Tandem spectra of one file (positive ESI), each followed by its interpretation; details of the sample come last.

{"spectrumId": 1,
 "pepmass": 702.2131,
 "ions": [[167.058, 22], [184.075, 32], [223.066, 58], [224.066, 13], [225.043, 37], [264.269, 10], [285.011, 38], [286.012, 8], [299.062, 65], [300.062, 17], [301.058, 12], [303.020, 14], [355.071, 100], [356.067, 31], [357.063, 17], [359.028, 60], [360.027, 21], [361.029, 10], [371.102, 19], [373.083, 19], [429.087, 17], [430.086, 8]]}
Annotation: Likely siloxane background ion. Retention time: 8.5 min.

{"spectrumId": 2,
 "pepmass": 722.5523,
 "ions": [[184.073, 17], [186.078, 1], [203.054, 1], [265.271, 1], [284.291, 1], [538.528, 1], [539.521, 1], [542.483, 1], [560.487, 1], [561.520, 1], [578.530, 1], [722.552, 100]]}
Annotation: Formula candidates: C40H77NNaO8+ (80% of fragment height). Retention time: 8.6 min.

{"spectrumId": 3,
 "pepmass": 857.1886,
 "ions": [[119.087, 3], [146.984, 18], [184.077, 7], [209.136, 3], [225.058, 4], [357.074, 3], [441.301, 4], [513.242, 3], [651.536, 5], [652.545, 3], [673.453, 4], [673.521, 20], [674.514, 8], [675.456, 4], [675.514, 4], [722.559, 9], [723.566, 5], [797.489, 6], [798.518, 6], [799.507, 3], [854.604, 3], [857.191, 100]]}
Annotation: Likely siloxane background ion. This scan alone may not settle the call. Retention time: 8.7 min.

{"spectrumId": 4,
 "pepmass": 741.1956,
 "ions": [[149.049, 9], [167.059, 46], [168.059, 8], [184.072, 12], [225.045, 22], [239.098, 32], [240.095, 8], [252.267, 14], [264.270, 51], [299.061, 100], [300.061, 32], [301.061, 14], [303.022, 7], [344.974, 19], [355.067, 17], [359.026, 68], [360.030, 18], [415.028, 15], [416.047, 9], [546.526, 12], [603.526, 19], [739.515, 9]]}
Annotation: Likely siloxane background ion. Retention time: 8.9 min.

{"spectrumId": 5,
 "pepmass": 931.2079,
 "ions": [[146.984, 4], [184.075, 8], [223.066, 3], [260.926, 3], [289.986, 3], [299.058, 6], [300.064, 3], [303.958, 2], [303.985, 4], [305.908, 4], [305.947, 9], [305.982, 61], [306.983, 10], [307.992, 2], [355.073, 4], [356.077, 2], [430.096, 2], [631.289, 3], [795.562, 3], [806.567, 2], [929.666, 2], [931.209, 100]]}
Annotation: Likely siloxane background ion. This scan alone may not settle the call. Retention time: 9.0 min.

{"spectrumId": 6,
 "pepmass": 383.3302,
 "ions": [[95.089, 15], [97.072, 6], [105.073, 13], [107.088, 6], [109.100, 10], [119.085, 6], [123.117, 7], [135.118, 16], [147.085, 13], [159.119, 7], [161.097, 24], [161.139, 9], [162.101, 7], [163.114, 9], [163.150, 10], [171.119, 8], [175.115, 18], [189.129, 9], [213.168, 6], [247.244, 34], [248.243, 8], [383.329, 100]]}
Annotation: Ion formula C27H43O+; adduct and structure open. This scan alone may not settle the call. Retention time: 9.0 min.

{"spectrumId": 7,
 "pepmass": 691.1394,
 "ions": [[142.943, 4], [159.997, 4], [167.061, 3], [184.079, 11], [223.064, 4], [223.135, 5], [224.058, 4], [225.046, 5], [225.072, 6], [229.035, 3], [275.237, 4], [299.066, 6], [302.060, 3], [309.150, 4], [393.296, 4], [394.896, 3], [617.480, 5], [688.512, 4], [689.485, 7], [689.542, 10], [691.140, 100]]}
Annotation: Likely inorganic or metal-containing ion. This scan alone may not settle the call. Retention time: 9.1 min.

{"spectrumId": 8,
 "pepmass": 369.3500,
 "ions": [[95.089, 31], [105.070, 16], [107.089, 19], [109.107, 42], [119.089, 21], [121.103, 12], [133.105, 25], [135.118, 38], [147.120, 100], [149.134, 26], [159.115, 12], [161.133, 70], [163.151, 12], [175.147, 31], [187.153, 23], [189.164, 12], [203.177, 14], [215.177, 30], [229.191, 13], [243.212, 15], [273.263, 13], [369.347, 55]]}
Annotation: Low-mass fragments fit 161.133 C12H17+, 149.134 C11H17+, 135.118 C10H15+. Retention time: 9.1 min.

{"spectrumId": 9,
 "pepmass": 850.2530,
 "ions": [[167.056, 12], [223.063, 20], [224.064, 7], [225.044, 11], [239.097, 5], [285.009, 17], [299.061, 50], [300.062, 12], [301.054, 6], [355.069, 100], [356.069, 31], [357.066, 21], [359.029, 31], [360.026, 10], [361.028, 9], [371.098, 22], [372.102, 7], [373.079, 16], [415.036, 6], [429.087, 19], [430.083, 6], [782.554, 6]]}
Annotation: Likely siloxane background ion. Retention time: 9.3 min.

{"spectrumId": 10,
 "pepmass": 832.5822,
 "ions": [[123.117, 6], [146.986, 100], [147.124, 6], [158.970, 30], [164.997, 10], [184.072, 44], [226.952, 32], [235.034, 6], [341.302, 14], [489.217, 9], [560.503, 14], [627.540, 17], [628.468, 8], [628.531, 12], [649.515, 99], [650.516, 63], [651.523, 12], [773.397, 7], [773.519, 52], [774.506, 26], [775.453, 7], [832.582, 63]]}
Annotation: Main product ions: 774.506 C42H74NNaO8P+, 235.034 C6H13NaO6P+, 146.986 C4H4O4P+, 123.117 C9H15+. Ion formula probably C46H84NNaO8P+. Retention time: 9.3 min.

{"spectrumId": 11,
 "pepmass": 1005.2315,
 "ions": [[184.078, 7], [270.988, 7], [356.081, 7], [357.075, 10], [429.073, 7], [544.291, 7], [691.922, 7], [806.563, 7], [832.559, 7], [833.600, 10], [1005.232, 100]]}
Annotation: Likely siloxane background ion. This scan alone may not settle the call. Retention time: 9.4 min.

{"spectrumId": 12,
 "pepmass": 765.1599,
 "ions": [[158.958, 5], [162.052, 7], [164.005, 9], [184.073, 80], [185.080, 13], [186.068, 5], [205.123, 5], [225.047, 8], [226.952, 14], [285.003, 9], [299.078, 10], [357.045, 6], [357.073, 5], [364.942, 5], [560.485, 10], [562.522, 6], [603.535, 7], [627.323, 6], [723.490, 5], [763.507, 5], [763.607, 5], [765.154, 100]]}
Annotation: Likely siloxane background ion. This scan alone may not settle the call. Retention time: 9.5 min.

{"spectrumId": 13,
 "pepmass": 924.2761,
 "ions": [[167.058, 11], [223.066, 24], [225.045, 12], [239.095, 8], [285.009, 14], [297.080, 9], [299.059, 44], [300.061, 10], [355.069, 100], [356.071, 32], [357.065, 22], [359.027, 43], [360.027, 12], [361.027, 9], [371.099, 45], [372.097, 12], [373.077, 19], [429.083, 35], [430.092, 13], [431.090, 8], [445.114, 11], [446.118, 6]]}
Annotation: Likely siloxane background ion. Retention time: 9.6 min.

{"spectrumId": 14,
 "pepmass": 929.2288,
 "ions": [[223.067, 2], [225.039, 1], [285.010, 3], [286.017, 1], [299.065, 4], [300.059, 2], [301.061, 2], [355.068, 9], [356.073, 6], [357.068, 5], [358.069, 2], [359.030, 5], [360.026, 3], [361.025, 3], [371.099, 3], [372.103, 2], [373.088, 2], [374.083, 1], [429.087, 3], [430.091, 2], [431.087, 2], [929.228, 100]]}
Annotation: Likely siloxane background ion. Retention time: 9.6 min.

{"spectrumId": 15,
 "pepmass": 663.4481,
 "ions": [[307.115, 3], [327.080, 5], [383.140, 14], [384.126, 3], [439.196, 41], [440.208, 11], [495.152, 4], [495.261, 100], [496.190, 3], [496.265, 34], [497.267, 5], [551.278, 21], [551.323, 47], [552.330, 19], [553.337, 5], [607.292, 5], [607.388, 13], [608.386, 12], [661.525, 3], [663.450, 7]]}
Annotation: Mass differences fit C4H8 to 607.388. Ion formula C42H64O4P+; adduct and structure open. This scan alone may not settle the call. Retention time: 9.7 min.

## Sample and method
Source given for the study: animalia
Instrument: maXis
Preparation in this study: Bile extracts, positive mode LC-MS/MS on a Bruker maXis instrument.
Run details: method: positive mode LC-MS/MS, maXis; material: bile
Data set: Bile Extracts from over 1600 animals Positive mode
